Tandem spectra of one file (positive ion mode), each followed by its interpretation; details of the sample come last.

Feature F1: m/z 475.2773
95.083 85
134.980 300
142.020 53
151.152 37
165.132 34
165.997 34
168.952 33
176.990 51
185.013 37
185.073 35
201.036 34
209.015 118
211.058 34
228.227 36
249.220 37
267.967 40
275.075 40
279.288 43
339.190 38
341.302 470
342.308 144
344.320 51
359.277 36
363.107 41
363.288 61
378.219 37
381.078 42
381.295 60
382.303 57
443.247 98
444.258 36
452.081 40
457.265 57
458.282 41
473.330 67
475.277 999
Likely CCCCCCCCCCCCCCCCCC(=O)OCC(O)COP(=O)(O)OC or a close isomer (C22H45O7P, [M+Na]+). Class: Glycerophospholipids. Estimated probability 0.70. Retention 464 s.
Peak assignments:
134.980 CH5NaO4P+
176.990 C3H7NaO5P+
249.220 C17H29O+
341.302 C21H41O3+
381.295 C21H42NaO4+ loss of CH3O3P
457.265 C22H43NaO6P+ loss of H2O
475.277 C22H45NaO7P+ precursor
Chance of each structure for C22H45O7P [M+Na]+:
CCCCCCCCCCCCCCCCCC(=O)OCC(O)COP(=O)(O)OC 0.70
not listed 0.30

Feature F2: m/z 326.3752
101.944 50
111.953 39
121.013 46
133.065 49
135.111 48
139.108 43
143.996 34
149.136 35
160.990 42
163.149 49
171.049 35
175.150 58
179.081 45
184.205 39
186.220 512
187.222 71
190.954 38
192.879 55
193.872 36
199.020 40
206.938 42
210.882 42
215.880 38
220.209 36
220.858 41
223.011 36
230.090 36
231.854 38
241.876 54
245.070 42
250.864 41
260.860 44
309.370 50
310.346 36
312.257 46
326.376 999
Tentatively Didecyl-dimethylammonium, CCCCCCCCCC[N+](C)(C)CCCCCCCCCC or a related isomer (C22H48N, [M]+). Estimated probability 0.58. Retention 467 s.
Peak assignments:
184.205 C12H26N+
186.220 C12H28N+
310.346 C21H44N+ loss of CH4
326.376 C22H48N+ precursor
Chance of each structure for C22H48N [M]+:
Didecyl-dimethylammonium, CCCCCCCCCC[N+](C)(C)CCCCCCCCCC 0.58
not listed 0.42

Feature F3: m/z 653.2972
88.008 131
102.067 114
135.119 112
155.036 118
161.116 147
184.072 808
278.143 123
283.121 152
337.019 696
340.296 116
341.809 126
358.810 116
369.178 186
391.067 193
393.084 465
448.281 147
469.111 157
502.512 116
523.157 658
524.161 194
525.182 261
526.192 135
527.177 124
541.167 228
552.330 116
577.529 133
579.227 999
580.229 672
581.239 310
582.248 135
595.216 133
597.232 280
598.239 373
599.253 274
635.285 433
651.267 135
Mass differences fit H2O to 635.285, C4H8 to 597.232. Retention 473 s.

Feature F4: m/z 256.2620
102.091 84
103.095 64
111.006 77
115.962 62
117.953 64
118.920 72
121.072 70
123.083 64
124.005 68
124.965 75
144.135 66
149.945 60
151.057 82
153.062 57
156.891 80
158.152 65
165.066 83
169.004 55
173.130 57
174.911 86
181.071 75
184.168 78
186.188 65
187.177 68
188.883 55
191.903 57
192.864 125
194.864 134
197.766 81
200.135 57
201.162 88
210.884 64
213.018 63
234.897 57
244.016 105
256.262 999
Best ion formula, uncertain: C16H34NO+. Retention 480 s.

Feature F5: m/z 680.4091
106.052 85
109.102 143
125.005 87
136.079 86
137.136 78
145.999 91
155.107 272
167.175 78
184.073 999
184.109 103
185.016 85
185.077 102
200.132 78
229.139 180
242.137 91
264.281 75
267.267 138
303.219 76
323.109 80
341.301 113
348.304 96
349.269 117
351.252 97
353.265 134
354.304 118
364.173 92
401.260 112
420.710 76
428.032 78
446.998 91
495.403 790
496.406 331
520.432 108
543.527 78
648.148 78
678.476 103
Tentatively the lipid PS 27:1;O (C33H62NO11P, [M+H]+). This scan alone may not settle the call. Estimated probability 0.61. Retention 487 s.
Peak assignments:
145.999 C4H5NO3P+
155.107 C9H15O2+
184.073 C5H15NO4P+
184.109 C6H19NO3P+
242.137 C12H20NO4+
267.267 C18H35O+
341.301 C21H41O3+
351.252 C21H35O4+
353.265 C21H37O4+
495.403 C30H55O5+
520.432 C32H58NO4+

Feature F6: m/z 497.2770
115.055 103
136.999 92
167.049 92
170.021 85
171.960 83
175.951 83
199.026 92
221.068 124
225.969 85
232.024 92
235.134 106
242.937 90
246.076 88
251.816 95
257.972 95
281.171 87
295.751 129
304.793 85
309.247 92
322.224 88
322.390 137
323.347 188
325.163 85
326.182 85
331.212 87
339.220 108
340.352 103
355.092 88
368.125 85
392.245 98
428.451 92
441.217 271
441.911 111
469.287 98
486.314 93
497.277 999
The ion is C28H43NaO4P+. Another ion of the same compound would help confirm this. Retention 488 s.

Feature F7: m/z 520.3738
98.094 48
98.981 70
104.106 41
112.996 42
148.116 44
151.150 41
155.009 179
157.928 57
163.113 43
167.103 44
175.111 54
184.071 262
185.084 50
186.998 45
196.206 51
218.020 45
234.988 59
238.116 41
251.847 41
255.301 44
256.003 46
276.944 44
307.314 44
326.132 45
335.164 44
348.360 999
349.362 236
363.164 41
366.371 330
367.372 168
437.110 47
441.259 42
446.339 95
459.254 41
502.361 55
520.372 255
Probably LPE O-22:2, C27H54NO6P, as [M+H]+. Estimated probability 0.82. Retention 490 s.
Peak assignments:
104.106 C5H14NO+
155.009 C3H8O5P+
175.111 C12H15O+
184.071 C5H15NO4P+
196.206 C13H26N+
348.360 C24H46N+
366.371 C24H48NO+
446.339 C24H49NO4P+ loss of C3H6O2
502.361 C27H53NO5P+ loss of H2O
520.372 C27H55NO6P+ precursor

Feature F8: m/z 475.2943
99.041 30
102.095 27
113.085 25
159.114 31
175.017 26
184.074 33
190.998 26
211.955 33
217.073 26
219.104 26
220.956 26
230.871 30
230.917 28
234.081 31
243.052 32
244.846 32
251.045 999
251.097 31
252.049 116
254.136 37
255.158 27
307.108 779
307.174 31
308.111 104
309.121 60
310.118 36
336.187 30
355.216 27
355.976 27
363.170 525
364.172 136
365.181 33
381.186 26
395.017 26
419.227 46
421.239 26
Ion C28H44O4P+, likely [M+H]+ of C28H43O4P; structure open. Class: Organic phosphoric acids and derivatives. Estimated probability 0.86. Retention 496 s.
Peak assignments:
251.045 C12H12O4P+
307.108 C16H20O4P+
363.170 C20H28O4P+
Chance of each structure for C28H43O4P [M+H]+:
bis(2,4-ditert-butylphenyl) hydrogen phosphate, CC(C)(C)c1ccc(OP(=O)(O)Oc2ccc(C(C)(C)C)cc2C(C)(C)C)c(C(C)(C)C)c1 0.30
bis(2,6-ditert-butylphenyl) hydrogen phosphate, CC(C)(C)c1cccc(C(C)(C)C)c1OP(=O)(O)Oc1c(C(C)(C)C)cccc1C(C)(C)C 0.07
CC(C)(C)CC(C)(C)c1ccc(OP(=O)(O)Oc2ccc(C(C)(C)CC(C)(C)C)cc2)cc1 0.04
bis(3,5-ditert-butylphenyl) hydrogen phosphate, CC(C)(C)c1cc(OP(=O)(O)Oc2cc(C(C)(C)C)cc(C(C)(C)C)c2)cc(C(C)(C)C)c1 0.03
not listed 0.56

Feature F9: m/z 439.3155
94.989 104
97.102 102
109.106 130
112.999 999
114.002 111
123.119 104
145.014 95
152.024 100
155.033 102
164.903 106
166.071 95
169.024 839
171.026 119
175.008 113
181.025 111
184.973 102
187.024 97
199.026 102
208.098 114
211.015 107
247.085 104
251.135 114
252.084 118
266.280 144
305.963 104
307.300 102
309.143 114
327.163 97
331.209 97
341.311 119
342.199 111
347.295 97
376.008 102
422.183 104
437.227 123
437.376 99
Best ion formula, uncertain: C22H48O6P+. Retention 499 s.

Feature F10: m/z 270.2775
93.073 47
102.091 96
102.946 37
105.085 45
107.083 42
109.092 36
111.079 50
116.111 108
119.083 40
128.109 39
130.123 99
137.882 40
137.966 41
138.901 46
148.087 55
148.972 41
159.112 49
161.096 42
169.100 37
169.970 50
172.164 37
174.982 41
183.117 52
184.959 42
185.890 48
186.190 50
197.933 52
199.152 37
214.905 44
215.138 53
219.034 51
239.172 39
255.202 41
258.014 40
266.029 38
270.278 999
Best ion formula, uncertain: C17H36NO+. Retention 506 s.

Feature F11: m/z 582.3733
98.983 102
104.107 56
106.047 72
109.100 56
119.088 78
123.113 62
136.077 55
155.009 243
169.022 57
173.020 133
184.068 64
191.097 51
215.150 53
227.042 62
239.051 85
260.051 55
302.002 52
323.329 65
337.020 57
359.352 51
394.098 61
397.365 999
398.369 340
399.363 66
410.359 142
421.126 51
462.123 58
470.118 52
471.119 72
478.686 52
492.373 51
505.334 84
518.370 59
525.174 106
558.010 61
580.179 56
Probably LPS 22:0, C28H56NO9P, as [M+H]+. Estimated probability 0.78. Retention 509 s.
Peak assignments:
98.983 H4O4P+
104.107 C5H14NO+
109.100 C8H13+
155.009 C3H8O5P+
173.020 C3H10O6P+
260.051 C6H15NO8P+
323.329 C22H43O+
397.365 C25H49O3+
410.359 C25H48NO3+

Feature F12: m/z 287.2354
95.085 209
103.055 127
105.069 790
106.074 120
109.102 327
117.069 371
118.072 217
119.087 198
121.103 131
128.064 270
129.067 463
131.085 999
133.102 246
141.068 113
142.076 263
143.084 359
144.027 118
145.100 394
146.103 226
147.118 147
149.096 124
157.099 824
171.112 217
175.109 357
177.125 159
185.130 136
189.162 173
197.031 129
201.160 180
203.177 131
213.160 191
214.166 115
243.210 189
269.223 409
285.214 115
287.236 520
Best ion formula, uncertain: C20H31O+. Another ion of the same compound would help confirm this. Estimated probability 0.76. Retention 517 s.
Peak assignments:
95.085 C7H11+
105.069 C8H9+
117.069 C9H9+
131.085 C10H11+
142.076 C11H10+•
143.084 C11H11+
145.100 C11H13+
149.096 C10H13O+
157.099 C12H13+
185.130 C14H17+
189.162 C14H21+ loss of C6H10O
243.210 C18H27+ loss of C2H4O
269.223 C20H29+ loss of H2O
287.236 C20H31O+ precursor

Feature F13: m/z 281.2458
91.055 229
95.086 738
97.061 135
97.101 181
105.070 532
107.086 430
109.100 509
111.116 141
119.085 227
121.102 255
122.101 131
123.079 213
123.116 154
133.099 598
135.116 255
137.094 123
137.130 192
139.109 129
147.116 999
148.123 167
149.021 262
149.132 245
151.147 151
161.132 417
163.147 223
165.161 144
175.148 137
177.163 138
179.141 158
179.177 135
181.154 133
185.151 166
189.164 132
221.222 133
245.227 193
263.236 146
Ion C18H33O2+, likely [M+H]+ of C18H32O2; structure open. Estimated probability 0.80. Retention 521 s.
Peak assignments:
91.055 C7H7+
95.086 C7H11+
97.101 C7H13+
105.070 C8H9+
107.086 C8H11+
109.100 C8H13+
111.116 C8H15+
119.085 C9H11+
123.079 C8H11O+
123.116 C9H15+
135.116 C10H15+
147.116 C11H15+
148.123 C11H16+•
149.132 C11H17+
151.147 C11H19+
163.147 C12H19+
177.163 C13H21+
179.141 C12H19O+
179.177 C13H23+
245.227 C18H29+ loss of 2 H2O
263.236 C18H31O+ loss of H2O

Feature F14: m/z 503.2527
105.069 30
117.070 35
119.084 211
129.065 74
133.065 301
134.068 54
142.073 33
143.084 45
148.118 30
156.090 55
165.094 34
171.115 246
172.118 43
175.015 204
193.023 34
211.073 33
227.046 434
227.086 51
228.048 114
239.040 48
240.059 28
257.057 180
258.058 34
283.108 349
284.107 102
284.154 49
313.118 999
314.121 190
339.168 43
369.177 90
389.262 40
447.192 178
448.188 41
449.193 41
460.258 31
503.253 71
Best ion formula, uncertain: C28H40O6P+. Estimated probability 0.52. Retention 523 s.
Peak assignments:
119.084 C9H11+
133.065 C9H9O+
143.084 C11H11+
171.115 C13H15+
175.015 C6H8O4P+
227.086 C18H11+
283.108 C14H20O4P+
313.118 C15H22O5P+
339.168 C18H28O4P+
447.192 C24H32O6P+ loss of C4H8
503.253 C28H40O6P+ precursor

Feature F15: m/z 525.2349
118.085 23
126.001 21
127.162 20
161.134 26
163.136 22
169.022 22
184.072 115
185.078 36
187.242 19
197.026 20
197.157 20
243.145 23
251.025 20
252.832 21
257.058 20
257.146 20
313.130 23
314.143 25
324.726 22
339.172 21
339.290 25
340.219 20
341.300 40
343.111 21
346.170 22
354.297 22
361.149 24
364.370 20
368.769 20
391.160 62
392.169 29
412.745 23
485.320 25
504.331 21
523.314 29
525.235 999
By mass alone: 169.022 C6H5N2O4+, 118.085 C5H12NO2+. Retention 523 s.

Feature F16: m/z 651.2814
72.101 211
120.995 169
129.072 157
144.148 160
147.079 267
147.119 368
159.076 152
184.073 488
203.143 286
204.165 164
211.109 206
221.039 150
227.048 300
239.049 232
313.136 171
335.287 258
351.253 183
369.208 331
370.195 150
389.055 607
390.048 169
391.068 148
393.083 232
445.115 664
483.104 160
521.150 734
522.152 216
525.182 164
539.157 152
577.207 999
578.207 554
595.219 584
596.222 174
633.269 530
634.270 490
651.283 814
Mass differences fit H2O to 633.269, C4H8 to 595.219. By mass alone: 144.148 C7H18N3+. Formula candidates: C34H43N4O7S+ 0.12. Retention 531 s.

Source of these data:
Source: Homo sapiens
Acquired on: maXis
Study design: Human gastrointestinal mucosal biopsies and stool were profiled by untargeted LC-MS metabolomics. Aqueous and organic extraction fractions were measured separately.
Method: organic extract, maXis
Material: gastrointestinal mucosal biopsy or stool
Data set: Human dataset
Keywords: Human, Gastrointestinal tract
